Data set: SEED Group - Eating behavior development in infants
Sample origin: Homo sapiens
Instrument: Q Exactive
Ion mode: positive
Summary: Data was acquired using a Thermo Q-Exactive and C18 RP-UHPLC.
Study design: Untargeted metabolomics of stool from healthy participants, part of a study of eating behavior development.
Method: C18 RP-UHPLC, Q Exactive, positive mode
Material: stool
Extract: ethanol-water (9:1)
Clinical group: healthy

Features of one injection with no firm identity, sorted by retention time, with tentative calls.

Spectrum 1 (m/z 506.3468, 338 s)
**high** 130.0498 [C5H8NO3+],148.0603 [C5H10NO4+],488.3366 [C29H46NO5+ loss of H2O]
**mid** 81.0699 [C6H9+],84.0444 [C4H6NO+],95.0854 [C7H11+],102.0549 [C4H8NO2+],121.1011 [C9H13+],135.1167 [C10H15+],147.1167 [C11H15+],323.2728 [C24H35+],341.2838 [C24H37O+],419.1775,460.2062
Identity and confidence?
[M+H]+ of C29H47NO6; a weak lead is glutamylolithocholic acid, CC(CCC(=O)NC(CCC(=O)O)C(=O)O)C1CCC2C3CCC4CC(O)CCC4(C)C3CCC12C or something close to it. Confidence 0.51.
Ranked candidates for C29H47NO6 [M+H]+: glutamylolithocholic acid, CC(CCC(=O)NC(CCC(=O)O)C(=O)O)C1CCC2C3CCC4CC(O)CCC4(C)C3CCC12C (0.32); not listed (0.68)

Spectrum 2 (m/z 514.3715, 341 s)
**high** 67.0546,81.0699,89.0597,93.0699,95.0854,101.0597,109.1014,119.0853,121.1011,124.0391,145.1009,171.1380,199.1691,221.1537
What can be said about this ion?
Low-mass fragments fit 171.1380 C10H19O2+, 145.1009 C11H13+, 124.0391 C6H6NO2+, 121.1011 C9H13+, 119.0853 C9H11+, 109.1014 C8H13+, 101.0597 C5H9O2+, 95.0854 C7H11+, 93.0699 C7H9+, 89.0597 C4H9O2+, 81.0699 C6H9+, 67.0546 C5H7+. Often a marker: 89.0597 (polyethylene glycol unit); isomers are possible. Formula candidates: C28H52NO7+ (100% of fragment height).

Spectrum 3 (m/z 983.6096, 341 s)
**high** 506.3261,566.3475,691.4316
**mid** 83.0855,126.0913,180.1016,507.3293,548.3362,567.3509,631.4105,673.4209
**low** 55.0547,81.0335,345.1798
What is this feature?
Low-mass fragments fit 126.0913 C7H12NO+, 83.0855 C6H11+.
